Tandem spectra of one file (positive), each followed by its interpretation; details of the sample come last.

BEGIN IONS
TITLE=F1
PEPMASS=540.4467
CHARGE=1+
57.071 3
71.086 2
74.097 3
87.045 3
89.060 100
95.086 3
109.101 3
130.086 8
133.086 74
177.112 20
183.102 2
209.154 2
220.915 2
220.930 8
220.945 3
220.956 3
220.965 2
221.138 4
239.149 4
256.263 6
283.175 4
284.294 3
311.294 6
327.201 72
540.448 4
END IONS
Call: [M+NH4]+ of C28H58O8; a weak lead is CCCCCCCCCCCCCCOCCOCCOCCOCCOCCOCCOCCO or something close to it. Likely class: Organooxygen compounds. RT 11.4 min.
Assigned peaks: 540.448 = precursor; 327.201 = C14H31O8+; 283.175 = C12H27O7+; 256.263 = C16H34NO+; 239.149 = C10H23O6+
Candidates for C28H58O8 [M+NH4]+, with the chance of each: CCCCCCCCCCCCCCOCCOCCOCCOCCOCCOCCOCCO 59%; not listed 41%

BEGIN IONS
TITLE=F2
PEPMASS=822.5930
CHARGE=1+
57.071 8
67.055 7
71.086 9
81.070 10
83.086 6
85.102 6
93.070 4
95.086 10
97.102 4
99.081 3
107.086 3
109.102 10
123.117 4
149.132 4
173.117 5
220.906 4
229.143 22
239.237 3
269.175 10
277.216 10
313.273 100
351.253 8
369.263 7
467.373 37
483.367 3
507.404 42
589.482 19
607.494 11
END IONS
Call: Likely formula C43H80O13 ([M+NH4]+, ion C43H84NO13+). RT 11.4 min.
Assigned peaks: 467.373 = C28H51O5+; 369.263 = C21H37O5+; 351.253 = C21H35O4+; 313.273 = C19H37O3+; 277.216 = C18H29O2+; 269.175 = C15H25O4+; 229.143 = C12H21O4+; 173.117 = C9H17O3+; 149.132 = C11H17+; 109.102 = C8H13+; 95.086 = C7H11+; 85.102 = C6H13+; 83.086 = C6H11+; 81.070 = C6H9+; 71.086 = C5H11+; 67.055 = C5H7+; 57.071 = C4H9+

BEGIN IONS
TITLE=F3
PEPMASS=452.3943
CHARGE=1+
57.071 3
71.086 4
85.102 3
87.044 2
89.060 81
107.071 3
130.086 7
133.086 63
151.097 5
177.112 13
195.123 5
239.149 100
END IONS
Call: [M+NH4]+ of C24H50O6; probably CCCCCCCCCCCCCCOCCOCCOCCOCCOCCO or a near isomer. Likely class: Organooxygen compounds. RT 11.4 min.
Assigned peaks: 239.149 = C10H23O6+; 195.123 = C8H19O5+; 151.097 = C6H15O4+; 71.086 = C5H11+
Candidates for C24H50O6 [M+NH4]+, with the chance of each: CCCCCCCCCCCCCCOCCOCCOCCOCCOCCO 75%; not listed 25%

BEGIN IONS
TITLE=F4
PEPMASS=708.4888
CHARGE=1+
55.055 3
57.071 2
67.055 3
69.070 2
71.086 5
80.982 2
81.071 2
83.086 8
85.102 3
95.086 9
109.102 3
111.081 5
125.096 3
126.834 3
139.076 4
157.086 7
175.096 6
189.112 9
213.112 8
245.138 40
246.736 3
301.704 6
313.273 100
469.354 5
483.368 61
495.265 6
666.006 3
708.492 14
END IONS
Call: Ion formula probably C34H71NNaO12+. Another ion of the same compound would help confirm this. RT 11.4 min.
Assigned peaks: 708.492 = precursor; 313.273 = C19H37O3+; 245.138 = C12H21O5+; 213.112 = C11H17O4+; 189.112 = C9H17O4+; 175.096 = C8H15O4+; 157.086 = C8H13O3+; 111.081 = C7H11O+; 95.086 = C7H11+; 83.086 = C6H11+; 71.086 = C5H11+

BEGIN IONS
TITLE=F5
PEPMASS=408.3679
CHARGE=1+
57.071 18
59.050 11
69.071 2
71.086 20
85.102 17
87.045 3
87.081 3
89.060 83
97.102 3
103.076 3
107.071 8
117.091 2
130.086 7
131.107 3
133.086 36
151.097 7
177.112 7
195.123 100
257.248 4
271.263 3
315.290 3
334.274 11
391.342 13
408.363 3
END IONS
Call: [M+NH4]+ of C22H46O5; a weak lead is 2-[2-[2-(2-tetradecoxyethoxy)ethoxy]ethoxy]ethanol, CCCCCCCCCCCCCCOCCOCCOCCOCCO or something close to it. Likely class: Organooxygen compounds. RT 11.4 min.
Assigned peaks: 391.342 = C22H47O5+; 195.123 = C8H19O5+; 151.097 = C6H15O4+; 107.071 = C4H11O3+; 85.102 = C6H13+; 71.086 = C5H11+; 59.050 = C3H7O+; 57.071 = C4H9+
Candidates for C22H46O5 [M+NH4]+, with the chance of each: 2-[2-[2-(2-tetradecoxyethoxy)ethoxy]ethoxy]ethanol, CCCCCCCCCCCCCCOCCOCCOCCOCCO 61%; not listed 39%

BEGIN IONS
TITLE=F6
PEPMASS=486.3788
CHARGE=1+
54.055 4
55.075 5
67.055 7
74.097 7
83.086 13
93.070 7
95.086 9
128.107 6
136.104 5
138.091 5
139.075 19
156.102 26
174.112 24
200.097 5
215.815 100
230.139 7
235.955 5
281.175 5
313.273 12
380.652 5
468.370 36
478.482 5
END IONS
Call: Likely formula C27H51NO6 ([M+H]+, ion C27H52NO6+). Likely class: Glycerolipids. A better scan would help confirm this. RT 11.4 min.
Assigned peaks: 468.370 = C27H50NO5+; 230.139 = C11H20NO4+; 174.112 = C8H16NO3+; 156.102 = C8H14NO2+; 139.075 = C8H11O2+; 138.091 = C8H12NO+; 128.107 = C7H14NO+; 95.086 = C7H11+; 93.070 = C7H9+; 83.086 = C6H11+; 74.097 = C4H12N+; 67.055 = C5H7+

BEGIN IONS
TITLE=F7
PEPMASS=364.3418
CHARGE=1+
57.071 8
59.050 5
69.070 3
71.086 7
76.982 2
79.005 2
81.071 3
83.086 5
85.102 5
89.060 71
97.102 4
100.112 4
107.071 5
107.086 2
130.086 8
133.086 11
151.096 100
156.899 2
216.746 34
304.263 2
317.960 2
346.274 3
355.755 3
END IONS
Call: [M+NH4]+ of C20H42O4; a weak lead is 2-[2-(2-tetradecoxyethoxy)ethoxy]ethanol, CCCCCCCCCCCCCCOCCOCCOCCO or something close to it. Likely class: Organooxygen compounds. RT 11.4 min.
Assigned peaks: 151.096 = C6H15O4+; 107.071 = C4H11O3+; 97.102 = C7H13+; 85.102 = C6H13+; 83.086 = C6H11+; 71.086 = C5H11+; 59.050 = C3H7O+; 57.071 = C4H9+
Candidates for C20H42O4 [M+NH4]+, with the chance of each: 2-[2-(2-tetradecoxyethoxy)ethoxy]ethanol, CCCCCCCCCCCCCCOCCOCCOCCO 57%; not listed 43%

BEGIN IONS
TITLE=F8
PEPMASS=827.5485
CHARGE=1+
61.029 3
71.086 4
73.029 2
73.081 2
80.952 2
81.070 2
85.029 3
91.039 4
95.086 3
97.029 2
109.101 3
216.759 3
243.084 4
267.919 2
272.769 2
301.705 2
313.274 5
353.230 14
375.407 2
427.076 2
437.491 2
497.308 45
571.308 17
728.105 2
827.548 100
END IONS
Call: Ion formula probably C43H80NaO13+. RT 11.4 min.
Assigned peaks: 827.548 = precursor; 497.308 = C25H46NaO8+; 353.230 = C18H34NaO5+; 313.274 = C19H37O3+; 243.084 = C9H16NaO6+; 109.101 = C8H13+; 97.029 = C5H5O2+; 95.086 = C7H11+; 91.039 = C3H7O3+; 85.029 = C4H5O2+; 81.070 = C6H9+; 73.029 = C3H5O2+; 71.086 = C5H11+; 61.029 = C2H5O2+

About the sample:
Source given for the study: environmental samples
Extract: PPL solid-phase extraction
Method: laboratory 8
Material: algae extract
Study: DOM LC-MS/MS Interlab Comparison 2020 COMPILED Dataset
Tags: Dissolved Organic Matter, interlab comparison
